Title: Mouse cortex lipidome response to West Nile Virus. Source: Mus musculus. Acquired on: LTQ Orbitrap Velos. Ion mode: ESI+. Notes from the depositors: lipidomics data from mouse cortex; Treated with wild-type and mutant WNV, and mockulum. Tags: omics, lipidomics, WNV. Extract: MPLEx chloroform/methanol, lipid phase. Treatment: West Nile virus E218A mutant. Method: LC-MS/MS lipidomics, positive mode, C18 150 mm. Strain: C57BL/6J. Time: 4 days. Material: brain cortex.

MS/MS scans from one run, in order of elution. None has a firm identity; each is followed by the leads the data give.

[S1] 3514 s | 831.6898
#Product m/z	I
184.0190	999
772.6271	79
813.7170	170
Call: Ion formula probably C47H96N2O7P+. This scan alone may not settle the call.

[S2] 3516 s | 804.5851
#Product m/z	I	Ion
184.0527	122
392.2707	999
413.2715	408	C29H35NO+•
786.5817	252	C47H81NO6P+ (H2O lost)
Call: The ion is C47H83NO7P+. Likely class: Glycerophospholipids. This scan alone may not settle the call.

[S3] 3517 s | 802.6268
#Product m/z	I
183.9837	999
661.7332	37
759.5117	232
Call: Ion formula probably C45H89NO8P+. This scan alone may not settle the call. Some main peaks are unassigned, so the spectrum may be mixed.

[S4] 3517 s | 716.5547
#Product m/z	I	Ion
339.2642	244	C17H40O4P+
364.2261	91
378.2515	999
378.9459	34
392.2745	93
698.5400	153
Call: The ion is C40H79NO7P+. This scan alone may not settle the call.

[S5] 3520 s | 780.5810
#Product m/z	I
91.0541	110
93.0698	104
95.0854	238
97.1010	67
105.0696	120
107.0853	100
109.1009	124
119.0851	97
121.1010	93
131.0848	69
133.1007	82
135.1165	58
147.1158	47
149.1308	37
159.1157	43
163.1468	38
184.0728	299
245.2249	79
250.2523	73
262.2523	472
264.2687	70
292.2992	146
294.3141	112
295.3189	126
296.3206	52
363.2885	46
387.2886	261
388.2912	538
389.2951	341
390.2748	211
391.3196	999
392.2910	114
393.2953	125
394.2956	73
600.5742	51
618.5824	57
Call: Small ions: 135.1165 C10H15+, 133.1007 C10H13+, 131.0848 C10H11+, 121.1010 C9H13+, 119.0851 C9H11+, 109.1009 C8H13+, 107.0853 C8H11+, 105.0696 C8H9+, 97.1010 C7H13+, 95.0854 C7H11+, 93.0698 C7H9+, 91.0541 C7H7+. No confident formula. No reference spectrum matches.

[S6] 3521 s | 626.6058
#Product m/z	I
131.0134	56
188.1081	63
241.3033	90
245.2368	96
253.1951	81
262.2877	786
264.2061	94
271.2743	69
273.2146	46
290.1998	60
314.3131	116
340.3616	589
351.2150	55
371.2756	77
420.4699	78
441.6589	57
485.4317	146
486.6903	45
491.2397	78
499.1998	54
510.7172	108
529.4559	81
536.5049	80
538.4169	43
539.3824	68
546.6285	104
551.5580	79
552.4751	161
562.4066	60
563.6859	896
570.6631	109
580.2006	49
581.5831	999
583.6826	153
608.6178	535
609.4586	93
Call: Ion formula probably C39H80NO4+.

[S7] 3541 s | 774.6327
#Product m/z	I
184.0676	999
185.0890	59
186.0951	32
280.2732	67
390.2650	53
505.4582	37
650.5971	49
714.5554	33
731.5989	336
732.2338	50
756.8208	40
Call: Ion formula probably C44H89NO7P+.

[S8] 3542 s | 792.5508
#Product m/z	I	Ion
95.0854	32
184.0728	999	C5H15NO4P+
185.0762	50
186.0772	49
262.2520	80	C18H32N+
263.2554	84
264.2694	53
265.2712	56
341.3028	34
415.3189	44	C27H43O3+
651.5318	260
Call: The ion is C45H79NO8P+. Likely class: Glycerophospholipids. This scan alone may not settle the call.

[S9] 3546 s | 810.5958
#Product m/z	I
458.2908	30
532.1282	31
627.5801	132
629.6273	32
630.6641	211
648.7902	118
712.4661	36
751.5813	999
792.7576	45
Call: Ion formula probably C46H85NO8P+.

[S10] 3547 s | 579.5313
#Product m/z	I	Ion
123.0410	90
125.0564	55
137.0386	257
151.0998	99
193.2258	69
239.1780	999	C18H23+
240.2675	191
249.2735	183
265.2052	58
267.2307	868	C17H31O2+
268.3169	235
284.3566	69
294.3059	48
295.3249	41
297.3685	77
312.2960	38
313.3299	110
314.3889	41
323.3726	81
325.2615	64
341.3190	52
450.3455	46
490.4044	48
507.5565	66
561.6018	78
562.4940	45
Call: Ion formula probably C37H71O4+.

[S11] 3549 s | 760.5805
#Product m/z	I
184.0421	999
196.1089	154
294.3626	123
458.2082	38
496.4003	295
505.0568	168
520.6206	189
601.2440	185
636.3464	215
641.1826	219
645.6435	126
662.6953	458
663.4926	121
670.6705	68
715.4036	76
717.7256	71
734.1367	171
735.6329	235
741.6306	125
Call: Ion formula probably C42H83NO8P+.

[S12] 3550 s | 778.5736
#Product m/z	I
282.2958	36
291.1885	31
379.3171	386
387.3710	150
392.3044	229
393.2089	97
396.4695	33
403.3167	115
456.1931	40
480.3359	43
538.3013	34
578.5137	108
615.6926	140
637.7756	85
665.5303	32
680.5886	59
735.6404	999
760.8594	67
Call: The ion is C45H81NO7P+. This scan alone may not settle the call.

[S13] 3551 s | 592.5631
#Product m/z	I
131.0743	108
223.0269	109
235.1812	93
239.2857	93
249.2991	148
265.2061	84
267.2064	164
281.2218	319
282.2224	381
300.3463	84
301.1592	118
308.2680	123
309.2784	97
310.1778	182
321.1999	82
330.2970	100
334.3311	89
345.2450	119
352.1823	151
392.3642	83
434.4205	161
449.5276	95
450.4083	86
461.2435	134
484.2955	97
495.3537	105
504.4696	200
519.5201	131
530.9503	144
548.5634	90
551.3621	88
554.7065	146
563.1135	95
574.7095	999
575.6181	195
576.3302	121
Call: The ion is C38H74NO3+. This scan alone may not settle the call.

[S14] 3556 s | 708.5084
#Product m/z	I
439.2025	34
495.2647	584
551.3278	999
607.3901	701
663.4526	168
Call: Neutral losses: C2H7N to 663.4526. Formula candidates: C44H71NO4P+, score 0.13. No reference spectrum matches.

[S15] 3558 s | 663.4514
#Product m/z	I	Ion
551.3375	31
552.3344	134	C34H49O4P+•
607.4409	113
608.3966	999	C38H57O4P+•
646.6167	130
Call: [M+H]+ of C42H63O4P, probably Tris(2,4-di-tert-butylphenyl)phosphate, CC(C)(C)c1ccc(OP(=O)(Oc2ccc(C(C)(C)C)cc2C(C)(C)C)Oc2ccc(C(C)(C)C)cc2C(C)(C)C)c(C(C)(C)C)c1. This scan alone may not settle the call.
Chance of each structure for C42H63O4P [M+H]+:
  Tris(2,4-di-tert-butylphenyl)phosphate, CC(C)(C)c1ccc(OP(=O)(Oc2ccc(C(C)(C)C)cc2C(C)(C)C)Oc2ccc(C(C)(C)C)cc2C(C)(C)C)c(C(C)(C)C)c1, p=0.71
  not listed, p=0.29

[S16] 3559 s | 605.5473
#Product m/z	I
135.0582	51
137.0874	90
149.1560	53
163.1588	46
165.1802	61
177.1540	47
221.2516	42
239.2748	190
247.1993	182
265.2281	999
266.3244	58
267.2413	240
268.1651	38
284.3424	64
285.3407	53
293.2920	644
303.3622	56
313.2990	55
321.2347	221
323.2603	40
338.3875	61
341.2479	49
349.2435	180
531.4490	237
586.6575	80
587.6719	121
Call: The ion is C39H73O4+. This scan alone may not settle the call.
